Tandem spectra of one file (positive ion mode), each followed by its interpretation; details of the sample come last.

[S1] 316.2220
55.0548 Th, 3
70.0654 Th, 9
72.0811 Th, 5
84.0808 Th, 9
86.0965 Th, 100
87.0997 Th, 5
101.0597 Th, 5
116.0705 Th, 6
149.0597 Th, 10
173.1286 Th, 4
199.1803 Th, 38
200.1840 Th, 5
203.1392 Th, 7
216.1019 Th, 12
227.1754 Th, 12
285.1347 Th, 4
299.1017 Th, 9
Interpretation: Ion C15H30N3O4+, likely [M+H]+ of C15H29N3O4; structure open. This scan alone may not settle the call. Eluted at 1.4 min.
Fragment ions: m/z 70.0654 C4H8N+; m/z 72.0811 C4H10N+; m/z 84.0808 C5H10N+; m/z 86.0965 C5H12N+; m/z 101.0597 C5H9O2+; m/z 116.0705 C5H10NO2+; m/z 149.0597 C9H9O2+; m/z 199.1803 C11H23N2O+; m/z 203.1392 C9H19N2O3+; m/z 227.1754 C12H23N2O2+ (C3H7NO2 lost)

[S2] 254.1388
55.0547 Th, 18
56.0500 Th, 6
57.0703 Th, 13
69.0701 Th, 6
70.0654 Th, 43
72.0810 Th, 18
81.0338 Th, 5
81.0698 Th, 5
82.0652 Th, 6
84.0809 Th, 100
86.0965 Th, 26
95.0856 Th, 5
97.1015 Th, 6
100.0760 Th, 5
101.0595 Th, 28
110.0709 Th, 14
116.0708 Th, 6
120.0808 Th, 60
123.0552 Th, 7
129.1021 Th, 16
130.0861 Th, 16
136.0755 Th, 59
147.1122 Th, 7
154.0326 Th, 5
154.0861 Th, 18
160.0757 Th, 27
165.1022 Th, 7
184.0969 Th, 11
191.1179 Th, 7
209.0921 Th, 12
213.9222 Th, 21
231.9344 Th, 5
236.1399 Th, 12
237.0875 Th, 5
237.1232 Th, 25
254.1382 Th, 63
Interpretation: Best ion formula, uncertain: C13H20NO4+. Another ion of the same compound would help confirm this. Eluted at 1.4 min.
Fragment ions: m/z 55.0547 C4H7+; m/z 56.0500 C3H6N+; m/z 57.0703 C4H9+; m/z 69.0701 C5H9+; m/z 70.0654 C4H8N+; m/z 72.0810 C4H10N+; m/z 81.0338 C5H5O+; m/z 81.0698 C6H9+; m/z 82.0652 C5H8N+; m/z 84.0809 C5H10N+; m/z 86.0965 C5H12N+; m/z 95.0856 C7H11+; m/z 97.1015 C7H13+; m/z 100.0760 C5H10NO+; m/z 101.0595 C5H9O2+; m/z 116.0708 C5H10NO2+; m/z 120.0808 C8H10N+; m/z 136.0755 C8H10NO+; m/z 154.0861 C8H12NO2+; m/z 160.0757 C10H10NO+ (C3H10O3 lost); m/z 184.0969 C9H14NO3+ (C4H6O lost); m/z 254.1382 C13H20NO4+ (precursor)

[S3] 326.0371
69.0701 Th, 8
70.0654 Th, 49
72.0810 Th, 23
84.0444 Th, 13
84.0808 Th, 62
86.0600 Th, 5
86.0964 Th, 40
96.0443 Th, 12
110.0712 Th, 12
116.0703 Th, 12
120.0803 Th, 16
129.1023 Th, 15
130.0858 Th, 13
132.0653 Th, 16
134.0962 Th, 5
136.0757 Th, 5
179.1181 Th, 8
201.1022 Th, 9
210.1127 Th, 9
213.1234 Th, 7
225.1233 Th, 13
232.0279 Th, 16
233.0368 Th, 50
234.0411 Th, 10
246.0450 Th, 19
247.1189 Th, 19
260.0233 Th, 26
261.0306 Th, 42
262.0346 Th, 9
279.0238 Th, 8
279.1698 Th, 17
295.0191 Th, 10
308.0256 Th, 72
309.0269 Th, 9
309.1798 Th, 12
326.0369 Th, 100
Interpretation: Best ion formula, uncertain: C11H12N5O3S2+. Eluted at 1.4 min.
Fragment ions: m/z 69.0701 C5H9+; m/z 70.0654 C4H8N+; m/z 84.0444 C4H6NO+; m/z 86.0600 C4H8NO+; m/z 96.0443 C5H6NO+; m/z 110.0712 C5H8N3+; m/z 120.0803 C8H10N+; m/z 134.0962 C9H12N+; m/z 136.0757 C8H10NO+; m/z 232.0279 C9H6N5OS+ (C2H6O2S lost); m/z 246.0450 C10H8N5OS+ (CH4O2S lost); m/z 260.0233 C10H6N5O2S+ (CH6OS lost); m/z 261.0306 C10H7N5O2S+•; m/z 279.0238 C10H9N5OS2+•; m/z 295.0191 C10H9N5O2S2+•; m/z 308.0256 C11H10N5O2S2+ (H2O lost); m/z 326.0369 C11H12N5O3S2+ (precursor)
Candidates for C11H11N5O3S2 [M+H]+, with the chance of each: Urothion, CSc1c(C(O)CO)sc2nc3nc(N)[nH]c(=O)c3nc12 (0.39); other (0.61)

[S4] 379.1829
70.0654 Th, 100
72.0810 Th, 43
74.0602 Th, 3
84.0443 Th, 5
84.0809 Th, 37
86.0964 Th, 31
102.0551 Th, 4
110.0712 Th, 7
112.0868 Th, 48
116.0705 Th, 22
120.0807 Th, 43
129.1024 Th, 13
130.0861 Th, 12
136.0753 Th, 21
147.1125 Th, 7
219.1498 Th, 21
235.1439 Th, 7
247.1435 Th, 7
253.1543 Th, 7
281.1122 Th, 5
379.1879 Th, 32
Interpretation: By mass alone: 147.1125 C6H15N2O2+, 120.0807 C8H10N+, 116.0705 C5H10NO2+, 86.0964 C5H12N+, 84.0809 C5H10N+, 84.0443 C4H6NO+, 72.0810 C4H10N+, 70.0654 C4H8N+. Often a marker: 120.0807 (phenylalanine immonium), 86.0964 (leucine or isoleucine immonium), 84.0809 (lysine or pipecolate immonium); isomers are possible. Eluted at 1.4 min.

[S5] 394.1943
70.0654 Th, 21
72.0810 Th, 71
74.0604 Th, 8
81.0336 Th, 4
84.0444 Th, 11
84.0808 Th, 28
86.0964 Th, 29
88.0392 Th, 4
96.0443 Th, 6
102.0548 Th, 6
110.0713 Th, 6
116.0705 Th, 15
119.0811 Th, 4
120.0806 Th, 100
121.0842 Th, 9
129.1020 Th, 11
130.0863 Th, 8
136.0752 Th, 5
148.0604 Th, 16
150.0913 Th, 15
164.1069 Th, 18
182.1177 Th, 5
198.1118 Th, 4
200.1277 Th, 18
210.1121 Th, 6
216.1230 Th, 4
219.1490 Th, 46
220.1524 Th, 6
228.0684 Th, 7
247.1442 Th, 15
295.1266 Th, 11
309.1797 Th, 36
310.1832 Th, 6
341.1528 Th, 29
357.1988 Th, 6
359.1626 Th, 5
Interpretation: Tentatively Val-Phe-Glu, CC(C)C(N)C(=O)NC(Cc1ccccc1)C(=O)NC(CCC(=O)O)C(=O)O or a related isomer (C19H27N3O6, [M+H]+). Eluted at 1.5 min.
Fragment ions: m/z 70.0654 C4H8N+; m/z 72.0810 C4H10N+; m/z 74.0604 C3H8NO+; m/z 81.0336 C5H5O+; m/z 84.0444 C4H6NO+; m/z 84.0808 C5H10N+; m/z 86.0964 C5H12N+; m/z 88.0392 C3H6NO2+; m/z 96.0443 C5H6NO+; m/z 102.0548 C4H8NO2+; m/z 110.0713 C5H8N3+; m/z 116.0705 C5H10NO2+; m/z 119.0811 C4H11N2O2+; m/z 120.0806 C8H10N+; m/z 129.1020 C6H13N2O+; m/z 136.0752 C8H10NO+; m/z 148.0604 C5H10NO4+; m/z 150.0913 C9H12NO+; m/z 164.1069 C10H14NO+; m/z 182.1177 C10H16NO2+; m/z 200.1277 C10H18NO3+; m/z 210.1121 C11H16NO3+; m/z 216.1230 C10H18NO4+; m/z 219.1490 C13H19N2O+; m/z 247.1442 C14H19N2O2+; m/z 295.1266 C14H19N2O5+ (C5H9NO lost); m/z 309.1797 C16H25N2O4+ (C3H3NO2 lost)
Candidates for C19H27N3O6 [M+H]+, with the chance of each: Val-Phe-Glu, CC(C)C(N)C(=O)NC(Cc1ccccc1)C(=O)NC(CCC(=O)O)C(=O)O (0.54); Phe-Val-Glu, CC(C)C(NC(=O)C(N)Cc1ccccc1)C(=O)NC(CCC(=O)O)C(=O)O (0.04); Val-Glu-Phe, CC(C)C(N)C(=O)NC(CCC(=O)O)C(=O)NC(Cc1ccccc1)C(=O)O (0.03); other (0.39)

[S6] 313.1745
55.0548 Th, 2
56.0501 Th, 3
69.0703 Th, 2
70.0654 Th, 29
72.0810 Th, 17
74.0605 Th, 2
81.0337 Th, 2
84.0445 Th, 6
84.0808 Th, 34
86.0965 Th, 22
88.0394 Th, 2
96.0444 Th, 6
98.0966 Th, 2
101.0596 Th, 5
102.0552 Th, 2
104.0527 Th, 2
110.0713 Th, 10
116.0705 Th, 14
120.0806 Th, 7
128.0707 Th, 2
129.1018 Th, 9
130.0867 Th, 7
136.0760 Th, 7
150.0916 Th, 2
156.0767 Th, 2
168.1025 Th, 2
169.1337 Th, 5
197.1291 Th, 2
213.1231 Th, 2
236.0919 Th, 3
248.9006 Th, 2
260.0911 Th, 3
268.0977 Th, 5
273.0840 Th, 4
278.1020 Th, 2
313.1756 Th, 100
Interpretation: Best ion formula, uncertain: C15H25N2O5+. Eluted at 1.5 min.
Fragment ions: m/z 55.0548 C4H7+; m/z 56.0501 C3H6N+; m/z 69.0703 C5H9+; m/z 70.0654 C4H8N+; m/z 72.0810 C4H10N+; m/z 74.0605 C3H8NO+; m/z 81.0337 C5H5O+; m/z 84.0445 C4H6NO+; m/z 84.0808 C5H10N+; m/z 86.0965 C5H12N+; m/z 88.0394 C3H6NO2+; m/z 96.0444 C5H6NO+; m/z 98.0966 C6H12N+; m/z 101.0596 C5H9O2+; m/z 102.0552 C4H8NO2+; m/z 116.0705 C5H10NO2+; m/z 120.0806 C8H10N+; m/z 128.0707 C6H10NO2+; m/z 129.1018 C6H13N2O+; m/z 136.0760 C8H10NO+; m/z 150.0916 C9H12NO+; m/z 168.1025 C9H14NO2+; m/z 169.1337 C9H17N2O+; m/z 197.1291 C10H17N2O2+; m/z 213.1231 C10H17N2O3+; m/z 236.0919 C12H14NO4+ (C3H11NO lost); m/z 313.1756 C15H25N2O5+ (precursor)

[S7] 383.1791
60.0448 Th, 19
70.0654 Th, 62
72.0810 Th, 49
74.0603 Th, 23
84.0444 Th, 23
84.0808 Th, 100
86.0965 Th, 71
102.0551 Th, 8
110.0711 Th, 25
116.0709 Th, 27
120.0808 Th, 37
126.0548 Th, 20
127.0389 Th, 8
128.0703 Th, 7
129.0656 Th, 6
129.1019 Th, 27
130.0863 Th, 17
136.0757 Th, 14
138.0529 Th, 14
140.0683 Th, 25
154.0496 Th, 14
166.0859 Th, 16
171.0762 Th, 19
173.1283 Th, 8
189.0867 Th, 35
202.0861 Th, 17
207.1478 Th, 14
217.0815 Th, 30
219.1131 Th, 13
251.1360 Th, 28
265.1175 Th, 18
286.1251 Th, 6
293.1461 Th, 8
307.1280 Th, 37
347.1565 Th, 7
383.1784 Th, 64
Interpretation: Neutral losses: C5H8O4 to 251.1360, C6H8O6 to 207.1478. By mass alone: 129.0656 C5H9N2O2+, 120.0808 C8H10N+, 116.0709 C5H10NO2+, 102.0551 C4H8NO2+, 86.0965 C5H12N+, 84.0808 C5H10N+, 84.0444 C4H6NO+, 74.0603 C3H8NO+, 72.0810 C4H10N+, 70.0654 C4H8N+, 60.0448 C2H6NO+. Often a marker: 120.0808 (phenylalanine immonium), 86.0965 (leucine or isoleucine immonium), 84.0808 (lysine or pipecolate immonium); isomers are possible. Eluted at 1.5 min.

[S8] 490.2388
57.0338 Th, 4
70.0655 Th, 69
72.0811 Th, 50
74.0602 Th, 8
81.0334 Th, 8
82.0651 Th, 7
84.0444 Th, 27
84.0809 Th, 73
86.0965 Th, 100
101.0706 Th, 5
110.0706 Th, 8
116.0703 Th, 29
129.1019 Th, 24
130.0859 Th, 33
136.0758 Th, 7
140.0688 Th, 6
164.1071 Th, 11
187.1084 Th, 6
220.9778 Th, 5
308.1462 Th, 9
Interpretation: By mass alone: 116.0703 C5H10NO2+, 110.0706 C5H8N3+, 101.0706 C4H9N2O+, 86.0965 C5H12N+, 84.0809 C5H10N+, 84.0444 C4H6NO+, 82.0651 C5H8N+, 74.0602 C3H8NO+, 72.0811 C4H10N+, 70.0655 C4H8N+. Often a marker: 86.0965 (leucine or isoleucine immonium), 84.0809 (lysine or pipecolate immonium), 84.0444 (glutamate or glutamine fragment); isomers are possible. Formula candidates: C21H36N3O10+, score 0.11. Eluted at 1.5 min.

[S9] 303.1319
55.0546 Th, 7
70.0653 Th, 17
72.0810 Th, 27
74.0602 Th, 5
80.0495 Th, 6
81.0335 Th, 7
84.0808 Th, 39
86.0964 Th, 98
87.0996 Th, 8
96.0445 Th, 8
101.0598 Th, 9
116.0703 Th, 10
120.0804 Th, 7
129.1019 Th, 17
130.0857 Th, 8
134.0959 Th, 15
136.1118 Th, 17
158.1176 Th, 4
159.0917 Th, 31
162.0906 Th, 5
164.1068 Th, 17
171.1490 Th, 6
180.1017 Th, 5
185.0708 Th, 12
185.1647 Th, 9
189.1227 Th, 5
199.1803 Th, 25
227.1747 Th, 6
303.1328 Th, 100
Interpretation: Best ion formula, uncertain: C14H20N2NaO4+. Another ion of the same compound would help confirm this. Eluted at 1.5 min.
Fragment ions: m/z 55.0546 C4H7+; m/z 70.0653 C4H8N+; m/z 72.0810 C4H10N+; m/z 74.0602 C3H8NO+; m/z 80.0495 C5H6N+; m/z 81.0335 C5H5O+; m/z 84.0808 C5H10N+; m/z 86.0964 C5H12N+; m/z 96.0445 C5H6NO+; m/z 101.0598 C5H9O2+; m/z 116.0703 C5H10NO2+; m/z 120.0804 C8H10N+; m/z 129.1019 C6H13N2O+; m/z 134.0959 C9H12N+; m/z 136.1118 C9H14N+; m/z 158.1176 C8H16NO2+; m/z 159.0917 C10H11N2+; m/z 162.0906 C10H12NO+; m/z 164.1068 C10H14NO+; m/z 180.1017 C10H14NO2+; m/z 185.0708 C11H9N2O+; m/z 189.1227 C8H17N2O3+; m/z 303.1328 C14H20N2NaO4+ (precursor)

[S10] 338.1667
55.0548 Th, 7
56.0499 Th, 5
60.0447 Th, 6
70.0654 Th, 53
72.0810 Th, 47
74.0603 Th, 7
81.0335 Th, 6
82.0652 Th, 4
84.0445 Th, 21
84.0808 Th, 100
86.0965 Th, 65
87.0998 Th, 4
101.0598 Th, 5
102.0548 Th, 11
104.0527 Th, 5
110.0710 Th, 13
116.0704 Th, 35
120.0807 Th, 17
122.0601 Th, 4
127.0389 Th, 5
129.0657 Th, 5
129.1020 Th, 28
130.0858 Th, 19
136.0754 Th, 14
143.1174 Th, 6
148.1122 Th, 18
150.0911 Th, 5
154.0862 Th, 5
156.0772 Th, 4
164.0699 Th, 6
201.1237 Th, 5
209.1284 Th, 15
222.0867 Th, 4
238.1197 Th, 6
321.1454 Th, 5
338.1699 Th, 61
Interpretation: By mass alone: 148.1122 C10H14N+, 120.0807 C8H10N+, 116.0704 C5H10NO2+, 102.0548 C4H8NO2+, 86.0965 C5H12N+, 84.0808 C5H10N+, 84.0445 C4H6NO+, 74.0603 C3H8NO+, 72.0810 C4H10N+, 70.0654 C4H8N+, 60.0447 C2H6NO+, 56.0499 C3H6N+, 55.0548 C4H7+. Often a marker: 120.0807 (phenylalanine immonium), 86.0965 (leucine or isoleucine immonium), 84.0808 (lysine or pipecolate immonium); isomers are possible. Eluted at 1.5 min.

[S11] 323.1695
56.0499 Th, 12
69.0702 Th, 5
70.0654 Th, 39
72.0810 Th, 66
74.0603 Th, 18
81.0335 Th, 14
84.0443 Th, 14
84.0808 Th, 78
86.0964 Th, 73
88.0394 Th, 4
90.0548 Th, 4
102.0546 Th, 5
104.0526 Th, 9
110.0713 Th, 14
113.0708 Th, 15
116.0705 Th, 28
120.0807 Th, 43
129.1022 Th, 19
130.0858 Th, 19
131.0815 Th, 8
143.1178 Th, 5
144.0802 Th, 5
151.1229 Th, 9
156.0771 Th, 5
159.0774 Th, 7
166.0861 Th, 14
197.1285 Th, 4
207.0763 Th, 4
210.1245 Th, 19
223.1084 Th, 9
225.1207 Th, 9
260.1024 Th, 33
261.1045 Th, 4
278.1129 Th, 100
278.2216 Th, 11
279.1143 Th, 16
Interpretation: Neutral losses: C2H7N to 278.1129. By mass alone: 151.1229 C9H15N2+, 120.0807 C8H10N+, 116.0705 C5H10NO2+, 113.0708 C5H9N2O+, 86.0964 C5H12N+, 84.0808 C5H10N+, 84.0443 C4H6NO+, 74.0603 C3H8NO+, 72.0810 C4H10N+, 70.0654 C4H8N+, 69.0702 C5H9+, 56.0499 C3H6N+. Often a marker: 120.0807 (phenylalanine immonium), 86.0964 (leucine or isoleucine immonium), 84.0808 (lysine or pipecolate immonium); isomers are possible. Eluted at 1.5 min.

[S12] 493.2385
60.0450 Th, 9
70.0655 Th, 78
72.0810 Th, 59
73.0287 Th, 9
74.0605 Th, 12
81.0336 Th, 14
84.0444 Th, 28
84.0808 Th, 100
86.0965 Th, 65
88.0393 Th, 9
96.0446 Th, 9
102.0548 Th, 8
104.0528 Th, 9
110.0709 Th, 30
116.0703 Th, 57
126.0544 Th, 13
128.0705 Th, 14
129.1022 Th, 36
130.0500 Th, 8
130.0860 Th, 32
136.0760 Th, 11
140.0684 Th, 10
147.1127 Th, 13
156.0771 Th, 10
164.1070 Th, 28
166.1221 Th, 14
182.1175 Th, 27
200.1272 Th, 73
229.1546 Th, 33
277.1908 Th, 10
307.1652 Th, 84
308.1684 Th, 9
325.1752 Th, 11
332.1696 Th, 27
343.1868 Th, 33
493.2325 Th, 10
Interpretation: By mass alone: 136.0760 C8H10NO+, 130.0500 C5H8NO3+, 116.0703 C5H10NO2+, 102.0548 C4H8NO2+, 96.0446 C5H6NO+, 88.0393 C3H6NO2+, 86.0965 C5H12N+, 84.0808 C5H10N+, 84.0444 C4H6NO+, 74.0605 C3H8NO+, 73.0287 C3H5O2+, 72.0810 C4H10N+, 70.0655 C4H8N+, 60.0450 C2H6NO+. Often a marker: 86.0965 (leucine or isoleucine immonium), 84.0808 (lysine or pipecolate immonium), 84.0444 (glutamate or glutamine fragment); isomers are possible. Eluted at 1.5 min.

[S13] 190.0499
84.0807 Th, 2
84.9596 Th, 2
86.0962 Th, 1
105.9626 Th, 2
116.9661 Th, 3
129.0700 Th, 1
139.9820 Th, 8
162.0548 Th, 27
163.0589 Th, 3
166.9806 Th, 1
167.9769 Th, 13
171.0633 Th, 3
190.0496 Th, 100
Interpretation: [M+H]+ of C10H7NO3; best candidate, uncertain: Kynurenic acid, O=C(O)c1cc(=O)c2ccccc2[nH]1. Eluted at 1.5 min.

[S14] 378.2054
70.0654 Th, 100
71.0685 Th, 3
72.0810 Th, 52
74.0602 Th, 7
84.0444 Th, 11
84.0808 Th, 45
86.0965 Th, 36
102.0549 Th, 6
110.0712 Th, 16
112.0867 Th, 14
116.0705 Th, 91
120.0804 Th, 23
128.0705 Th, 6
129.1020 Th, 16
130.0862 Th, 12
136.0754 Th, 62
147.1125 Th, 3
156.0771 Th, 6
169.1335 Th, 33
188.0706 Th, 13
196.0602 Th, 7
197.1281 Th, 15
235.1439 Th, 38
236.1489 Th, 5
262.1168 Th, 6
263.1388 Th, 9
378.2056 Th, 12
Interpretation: By mass alone: 120.0804 C8H10N+, 116.0705 C5H10NO2+, 102.0549 C4H8NO2+, 86.0965 C5H12N+, 84.0808 C5H10N+, 84.0444 C4H6NO+, 74.0602 C3H8NO+, 72.0810 C4H10N+, 70.0654 C4H8N+. Often a marker: 120.0804 (phenylalanine immonium), 86.0965 (leucine or isoleucine immonium), 84.0808 (lysine or pipecolate immonium); isomers are possible. Formula candidates: C16H32N3O5S+, score 0.14. Eluted at 1.5 min.

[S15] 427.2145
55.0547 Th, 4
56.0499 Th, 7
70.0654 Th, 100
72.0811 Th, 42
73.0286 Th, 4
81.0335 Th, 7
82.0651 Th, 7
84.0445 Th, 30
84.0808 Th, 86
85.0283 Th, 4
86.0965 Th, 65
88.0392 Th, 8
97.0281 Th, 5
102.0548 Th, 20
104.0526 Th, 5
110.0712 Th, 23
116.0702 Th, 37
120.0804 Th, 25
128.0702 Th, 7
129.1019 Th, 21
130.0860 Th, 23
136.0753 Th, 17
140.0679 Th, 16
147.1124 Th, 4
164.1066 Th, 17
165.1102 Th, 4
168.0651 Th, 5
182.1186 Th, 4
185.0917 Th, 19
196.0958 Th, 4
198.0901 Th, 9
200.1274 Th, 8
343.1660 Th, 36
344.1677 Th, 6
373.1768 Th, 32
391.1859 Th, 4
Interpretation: By mass alone: 120.0804 C8H10N+, 116.0702 C5H10NO2+, 102.0548 C4H8NO2+, 88.0392 C3H6NO2+, 86.0965 C5H12N+, 84.0808 C5H10N+, 84.0445 C4H6NO+, 82.0651 C5H8N+, 72.0811 C4H10N+, 70.0654 C4H8N+, 56.0499 C3H6N+. Often a marker: 120.0804 (phenylalanine immonium), 86.0965 (leucine or isoleucine immonium), 84.0808 (lysine or pipecolate immonium); isomers are possible. Eluted at 1.5 min.

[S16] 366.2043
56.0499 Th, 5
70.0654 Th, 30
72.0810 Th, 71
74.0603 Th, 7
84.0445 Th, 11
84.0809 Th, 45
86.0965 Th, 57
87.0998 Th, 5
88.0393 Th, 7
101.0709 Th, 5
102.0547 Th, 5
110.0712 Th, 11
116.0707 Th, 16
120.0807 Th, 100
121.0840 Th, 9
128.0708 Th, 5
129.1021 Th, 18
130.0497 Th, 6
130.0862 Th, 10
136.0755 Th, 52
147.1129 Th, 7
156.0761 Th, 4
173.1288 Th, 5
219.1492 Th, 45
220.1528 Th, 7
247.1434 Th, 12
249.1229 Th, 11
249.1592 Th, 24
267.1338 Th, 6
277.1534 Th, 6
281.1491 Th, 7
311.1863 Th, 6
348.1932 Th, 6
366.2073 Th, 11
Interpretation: Tentatively Val-Phe-Thr, CC(C)C(N)C(=O)NC(Cc1ccccc1)C(=O)NC(C(=O)O)C(C)O or a related isomer (C18H27N3O5, [M+H]+). Likely class: Polypeptides. Eluted at 1.5 min.
Fragment ions: m/z 56.0499 C3H6N+; m/z 70.0654 C4H8N+; m/z 72.0810 C4H10N+; m/z 74.0603 C3H8NO+; m/z 84.0445 C4H6NO+; m/z 84.0809 C5H10N+; m/z 86.0965 C5H12N+; m/z 88.0393 C3H6NO2+; m/z 101.0709 C4H9N2O+; m/z 102.0547 C4H8NO2+; m/z 110.0712 C5H8N3+; m/z 116.0707 C5H10NO2+; m/z 120.0807 C8H10N+; m/z 128.0708 C6H10NO2+; m/z 129.1021 C6H13N2O+; m/z 130.0497 C5H8NO3+; m/z 136.0755 C8H10NO+; m/z 147.1129 C6H15N2O2+; m/z 173.1288 C8H17N2O2+; m/z 219.1492 C13H19N2O+; m/z 247.1434 C14H19N2O2+; m/z 249.1229 C13H17N2O3+; m/z 249.1592 C14H21N2O2+; m/z 267.1338 C13H19N2O4+ (C5H9NO lost); m/z 277.1534 C15H21N2O3+ (C3H7NO2 lost); m/z 281.1491 C14H21N2O4+ (C4H7NO lost); m/z 311.1863 C17H27O5+ (CHN3 lost); m/z 348.1932 C18H26N3O4+ (H2O lost)
Candidates for C18H27N3O5 [M+H]+, with the chance of each: Val-Phe-Thr, CC(C)C(N)C(=O)NC(Cc1ccccc1)C(=O)NC(C(=O)O)C(C)O (0.69); other (0.31)

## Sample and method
Species: Mus musculus
MS platform: Q Exactive
Study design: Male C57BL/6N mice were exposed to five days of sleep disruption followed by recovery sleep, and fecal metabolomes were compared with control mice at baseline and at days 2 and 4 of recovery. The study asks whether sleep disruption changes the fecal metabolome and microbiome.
Material: feces
Method: C18 UHPLC, Q Exactive, positive mode
Strain: C57BL/6N
Data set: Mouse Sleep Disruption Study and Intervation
